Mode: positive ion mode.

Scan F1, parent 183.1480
97.969|2
98.986|3
133.054|4
134.943|3
141.058|2
141.089|3
141.961|2
154.066|2
155.046|2
156.137|100 <C9H18NO+ (loss of HCN)>
157.139|6
159.969|10
165.049|2
177.975|2
180.033|3
183.148|90 <C10H19N2O+ precursor>
Call: Ion C10H19N2O+, likely [M+H]+ of C10H18N2O; structure open. This scan alone may not settle the call. It comes off at 2.9 min.

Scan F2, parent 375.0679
116.072|22
119.049|7 <C8H7O+>
121.029|5
127.038|6 <C6H7O3+>
147.043|29 <C9H7O2+>
149.058|7 <C9H9O2+>
169.028|12
171.121|7
173.019|11 <C8H6NaO3+>
187.039|8 <C11H7O3+>
191.088|7
211.024|7 <C9H7O6+>
229.031|79
258.089|14
267.036|6
273.058|7
283.018|8 <C13H8NaO6+ (loss of C3H8O3)>
297.773|8
328.164|10
339.144|7
366.141|6
375.068|100 <C16H16NaO9+ precursor>
Call: Tentative composition C16H16NaO9+. It comes off at 2.9 min.
Ranked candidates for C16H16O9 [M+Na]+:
COC(=O)CC(C(=O)O)C(OC(=O)C=Cc1ccc(O)cc1)C(=O)O 0.15
O=C(C=Cc1ccc(O)cc1)OC(=O)C1(O)CC(O)C(O)C(=O)C1O (in silico) 0.03
not listed 0.82

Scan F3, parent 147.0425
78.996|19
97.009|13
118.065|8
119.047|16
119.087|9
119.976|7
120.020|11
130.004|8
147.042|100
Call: Tentative composition C9H7O2+. This scan alone may not settle the call. It comes off at 3.0 min.

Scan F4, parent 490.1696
105.032|35 <C7H5O+>
106.035|2
115.039|1
127.043|1
141.053|2
161.130|1
165.048|1
183.064|7 <C9H11O4+>
184.067|1
221.076|1
224.105|100 <C15H14NO+>
225.109|13
242.117|51 <C15H16NO2+>
243.120|7
332.135|1
472.163|1
487.221|1
490.165|3 <C24H28NO10+ precursor>
Call: Tentative composition C24H28NO10+. It comes off at 3.0 min.

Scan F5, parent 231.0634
97.025|3
129.064|4
134.066|3
143.026|3
145.065|8 <C10H9O+ (loss of C3H2O3)>
147.061|3
157.062|4
167.063|4
171.043|3
175.035|5
176.039|10
185.050|3
186.962|3
188.038|3
188.089|4
188.972|3
189.053|100 <C11H9O3+ (loss of C2H2O)>
190.056|4
191.059|3
213.054|8 <C13H9O3+ (loss of H2O)>
226.100|3
231.062|85 <C13H11O4+ precursor>
Call: The ion is C13H11O4+. This scan alone may not settle the call. It comes off at 3.0 min.

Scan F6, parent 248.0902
85.025|12
97.026|8 <C5H5O2+>
119.069|9
124.987|10
137.184|9
151.028|8
157.068|11
158.994|8
164.118|8
166.131|7
179.019|11
188.885|8
189.014|9
189.055|100 <C11H9O3+ (loss of C2H5NO)>
190.031|11
190.062|13
203.179|8
219.070|8
226.065|18
231.064|89 <C13H11O4+ (loss of NH3)>
233.069|13
245.075|9
Call: Tentative composition C13H14NO4+. Another ion of the same compound would help confirm this. It comes off at 3.0 min.

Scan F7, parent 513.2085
133.049|3 <C5H9O4+>
145.099|2
201.162|8 <C15H21+>
202.166|3
203.179|6 <C15H23+>
205.052|2
219.174|2 <C15H23O+>
311.161|2
333.203|2
399.175|9
400.178|3
413.191|1
417.182|3 <C21H30NaO7+ (loss of C5H4O2)>
418.200|1
451.212|4
455.201|2
469.222|12
470.221|4
473.219|3
475.222|2
495.200|6 <C26H32NaO8+ (loss of H2O)>
513.209|100 <C26H34NaO9+ precursor>
Call: Tentative composition C26H34NaO9+. It comes off at 3.0 min.

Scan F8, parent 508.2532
95.050|12 <C6H7O+>
159.081|20
161.059|34 <C10H9O2+>
175.072|17
187.073|16 <C12H11O2+>
215.099|12
249.113|18
271.167|13 <C18H23O2+>
291.128|13
341.211|17 <C22H29O3+>
367.188|20 <C23H27O4+>
369.204|17 <C23H29O4+>
377.193|41 <C21H29O6+>
385.203|15
409.203|13
413.198|25
427.210|48 <C25H31O6+ (loss of CH7NO3)>
429.230|19
455.201|22 <C26H31O7+ (loss of 2 H2O + NH3)>
473.217|100 <C26H33O8+ (loss of H2O + NH3)>
474.218|27
491.230|14
Call: Tentative composition C26H38NO9+. It comes off at 3.0 min.

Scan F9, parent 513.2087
133.049|5 <C5H9O4+>
145.099|6
159.115|2 <C12H15+>
201.163|13 <C15H21+>
202.165|4
203.178|7 <C15H23+>
219.173|2 <C15H23O+>
245.080|8 <C14H13O4+>
399.177|14
400.184|2
417.189|4 <C23H29O7+ (loss of C3H5NaO2)>
418.191|2
451.206|4 <C25H32NaO6+ (loss of CH2O3)>
452.215|2
469.217|12 <C25H34NaO7+ (loss of CO2)>
470.213|3
473.219|2
475.232|3
493.126|2
495.200|11 <C26H32NaO8+ (loss of H2O)>
496.203|3
513.208|100 <C26H34NaO9+ precursor>
Call: Tentative composition C26H34NaO9+. It comes off at 3.0 min.

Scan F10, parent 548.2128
105.032|22 <C7H5O+>
106.037|2
145.050|2
224.106|100 <C15H14NO+>
225.110|14
226.114|1
242.117|50 <C15H16NO2+>
243.120|8
548.215|4
Call: Tentative composition C27H34NO11+. This scan alone may not settle the call. It comes off at 3.1 min.
Ranked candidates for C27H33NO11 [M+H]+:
C=Cc1ccc(C=Nc2ccc(OC3OC(CO)C(OC4OC(CO)C(O)C(O)C4O)C(O)C3O)cc2)cc1 0.12
not listed 0.88

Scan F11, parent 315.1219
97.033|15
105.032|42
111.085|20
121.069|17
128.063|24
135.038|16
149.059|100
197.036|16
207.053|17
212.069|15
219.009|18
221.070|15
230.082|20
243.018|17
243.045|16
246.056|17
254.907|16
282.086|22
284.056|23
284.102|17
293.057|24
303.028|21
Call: Tentative composition C18H19O5+. Some main peaks are unassigned, so the spectrum may be mixed. It comes off at 3.1 min.

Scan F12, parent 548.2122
105.032|15 <C7H5O+>
106.034|2
145.048|1
224.051|1
224.106|100 <C15H14NO+>
225.109|13
242.116|75 <C15H16NO2+>
243.119|10
245.076|2
548.211|7 <C27H34NO11+ precursor>
Call: Tentative composition C27H34NO11+. This scan alone may not settle the call. It comes off at 3.1 min.
Ranked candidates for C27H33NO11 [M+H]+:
C=Cc1ccc(C=Nc2ccc(OC3OC(CO)C(OC4OC(CO)C(O)C(O)C4O)C(O)C3O)cc2)cc1 0.12
not listed 0.88

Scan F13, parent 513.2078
109.027|6 <C6H5O2+>
127.037|14 <C4H8NaO3+>
159.028|5 <C6H7O5+>
175.038|16 <C10H7O3+>
187.037|5 <C11H7O3+>
203.067|8
227.065|22 <C12H12NaO3+>
229.083|6
245.080|100 <C14H13O4+>
246.055|7
246.085|13
267.066|6 <C7H16NaO9+>
273.076|8 <C15H13O5+>
283.060|11 <C16H11O5+>
287.088|6
399.179|11 <C23H27O6+>
469.214|8 <C25H34NaO7+ (loss of CO2)>
471.117|8
493.132|18
494.137|15
495.200|7 <C26H32NaO8+ (loss of H2O)>
513.209|84
Call: Tentative composition C26H34NaO9+. This scan alone may not settle the call. It comes off at 3.1 min.

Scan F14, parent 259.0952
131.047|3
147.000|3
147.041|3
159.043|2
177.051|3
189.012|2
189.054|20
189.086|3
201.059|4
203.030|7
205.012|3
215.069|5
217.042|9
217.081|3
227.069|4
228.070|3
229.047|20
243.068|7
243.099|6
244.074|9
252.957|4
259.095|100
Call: Tentative composition C15H15O4+. It comes off at 3.1 min.

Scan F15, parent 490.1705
105.032|24 <C7H5O+>
127.037|2
145.047|1
147.041|2
175.038|2
177.054|1
203.071|1
224.105|100 <C15H14NO+>
225.109|16
227.071|3
231.045|1
242.064|1
242.116|59 <C15H16NO2+>
243.119|10
244.125|1
245.080|25 <C14H13O4+>
246.081|2
473.209|1
490.167|1 <C24H28NO10+ precursor>
Call: Tentative composition C24H28NO10+. It comes off at 3.1 min.

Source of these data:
Sample origin: Citrus sinensis
Acquired on: maXis 4G
Preparation in this study: Ethanol extraction of leaf, budwood and root tissue; LC-MS/MS on a Bruker maXis 4G qTOF; ethanol blanks run on plates.
Strain: Valencia scion
Genotype: rootstock Swingle
Extract: ethanol
Setting: orchard grove
Material: Budwood
Disease rating: 3
Data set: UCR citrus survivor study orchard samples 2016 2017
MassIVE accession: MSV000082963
